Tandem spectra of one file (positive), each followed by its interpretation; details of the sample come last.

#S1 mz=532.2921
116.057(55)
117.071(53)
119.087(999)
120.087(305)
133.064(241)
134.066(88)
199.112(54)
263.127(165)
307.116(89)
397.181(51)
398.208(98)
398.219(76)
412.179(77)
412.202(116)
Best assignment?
By mass alone: 119.087 C9H11+, 117.071 C9H9+. No confident formula. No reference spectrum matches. tR 151 s.

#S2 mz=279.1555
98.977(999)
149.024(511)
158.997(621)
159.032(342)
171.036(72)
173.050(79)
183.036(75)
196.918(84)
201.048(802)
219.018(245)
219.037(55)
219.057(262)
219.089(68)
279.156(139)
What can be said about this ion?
Reads as calcium adduct ion (CaC10H27N2O4+). Confidence 0.73. tR 172 s.

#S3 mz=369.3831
324.327(999) = C21H42NO+ (C2H7N lost)
369.386(957) = precursor
Annotation?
Likely Stearamidopropyl dimethylamine, CCCCCCCCCCCCCCCCCC(=O)NCCCN(C)C or a close isomer (C23H48N2O, [M+H]+). Likely class: Fatty Acyls. Confidence 0.81. tR 172 s.
Ranked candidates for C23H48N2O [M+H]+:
- Stearamidopropyl dimethylamine, CCCCCCCCCCCCCCCCCC(=O)NCCCN(C)C, p=81%
- not listed, p=19%

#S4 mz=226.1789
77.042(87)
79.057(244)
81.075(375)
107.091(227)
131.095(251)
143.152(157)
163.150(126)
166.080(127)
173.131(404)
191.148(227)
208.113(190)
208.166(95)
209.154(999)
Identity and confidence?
Ion formula C13H24NO2+; adduct and structure open. This scan alone may not settle the call. tR 177 s.

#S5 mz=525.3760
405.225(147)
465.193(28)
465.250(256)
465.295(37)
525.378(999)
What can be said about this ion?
Ion formula C28H54NaO7+; adduct and structure open. Another ion of the same compound would help confirm this. tR 183 s.

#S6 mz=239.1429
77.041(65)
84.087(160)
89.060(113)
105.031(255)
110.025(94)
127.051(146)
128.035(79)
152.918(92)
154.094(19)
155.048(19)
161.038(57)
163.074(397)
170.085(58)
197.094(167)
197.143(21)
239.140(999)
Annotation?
By mass alone: 89.060 C4H9O2+. Often a marker: 89.060 (polyethylene glycol unit); isomers are possible. No confident formula. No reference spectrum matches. tR 220 s.

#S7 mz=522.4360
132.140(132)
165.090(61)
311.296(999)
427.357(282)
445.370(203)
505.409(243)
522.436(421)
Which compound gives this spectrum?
Mass differences fit NH3 to 505.409. By mass alone: 132.140 C7H18NO+. No confident formula. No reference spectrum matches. tR 230 s.

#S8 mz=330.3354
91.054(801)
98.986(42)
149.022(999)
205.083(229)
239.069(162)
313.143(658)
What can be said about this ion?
Ion formula probably C20H44NO2+. Much of the strong signal is not assigned to this ion. tR 251 s.

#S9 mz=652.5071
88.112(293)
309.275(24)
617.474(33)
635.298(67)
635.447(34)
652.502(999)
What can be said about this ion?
Mass differences fit H2O + NH3 to 617.474. By mass alone: 88.112 C5H14N+. No confident formula. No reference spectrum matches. tR 254 s.

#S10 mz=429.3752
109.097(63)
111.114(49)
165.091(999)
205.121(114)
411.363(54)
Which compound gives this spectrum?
Formula candidates: C29H49O2+, score 0.69. Assuming C29H49O2+: fragment formulas: 411.363 C29H47O+, 165.091 C10H13O2+. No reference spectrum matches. tR 290 s.

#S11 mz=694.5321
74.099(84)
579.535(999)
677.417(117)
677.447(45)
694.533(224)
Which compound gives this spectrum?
Reads as inorganic or metal-containing ion. Confidence 0.80. tR 299 s.

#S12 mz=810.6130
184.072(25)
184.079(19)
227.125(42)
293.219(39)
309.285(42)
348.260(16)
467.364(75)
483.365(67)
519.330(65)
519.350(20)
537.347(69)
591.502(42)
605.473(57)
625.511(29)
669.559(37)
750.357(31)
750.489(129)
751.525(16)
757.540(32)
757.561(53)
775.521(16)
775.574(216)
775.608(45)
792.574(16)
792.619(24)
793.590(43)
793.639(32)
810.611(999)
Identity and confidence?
Mass differences fit NH3 to 793.590, H2O + NH3 to 775.574. No confident formula. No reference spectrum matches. tR 299 s.

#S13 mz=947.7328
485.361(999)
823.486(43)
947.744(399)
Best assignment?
Ion formula probably C58H100NaO8+. Another ion of the same compound would help confirm this. Confidence 0.59. tR 302 s.

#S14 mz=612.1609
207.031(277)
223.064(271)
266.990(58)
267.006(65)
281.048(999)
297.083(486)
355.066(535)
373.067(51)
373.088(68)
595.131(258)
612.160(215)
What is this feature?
Reads as siloxane background ion. Confidence 0.95. tR 316 s.

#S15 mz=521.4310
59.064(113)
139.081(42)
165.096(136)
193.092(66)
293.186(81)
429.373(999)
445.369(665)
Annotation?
Formula candidates: C31H57N2O4+, score 0.47. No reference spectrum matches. tR 329 s.

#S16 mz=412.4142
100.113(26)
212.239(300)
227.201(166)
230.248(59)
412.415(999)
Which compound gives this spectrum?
Likely formula C26H53NO2 ([M+H]+, ion C26H54NO2+). tR 335 s.

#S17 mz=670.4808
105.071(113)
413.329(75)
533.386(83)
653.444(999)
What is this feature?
Formula candidates: C37H69NO7P+, score 0.46. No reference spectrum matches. tR 342 s.

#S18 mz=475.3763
151.076(244) = C9H11O2+
167.070(608) = C9H11O3+
209.084(414)
251.049(145)
307.113(25)
363.175(281)
415.357(100) = C28H47O2+ (C2H4O2 lost)
419.239(101)
433.367(102) = C28H49O3+ (C2H2O lost)
475.381(999) = precursor
What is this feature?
[M+H]+ of C30H50O4; a weak lead is Cc1c(C)c2c(c(C)c1OC(=O)O)CCC(C)(CCCC(C)CCCC(C)CCCC(C)C)O2 or something close to it. Confidence 0.51. tR 349 s.

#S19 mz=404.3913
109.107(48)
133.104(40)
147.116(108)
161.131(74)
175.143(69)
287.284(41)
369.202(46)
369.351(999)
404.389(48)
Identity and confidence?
Formula candidates: C27H50NO+, score 0.22. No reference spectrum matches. tR 359 s.

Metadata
Method: positive ion mode
Run type: pooled QC
Dataset: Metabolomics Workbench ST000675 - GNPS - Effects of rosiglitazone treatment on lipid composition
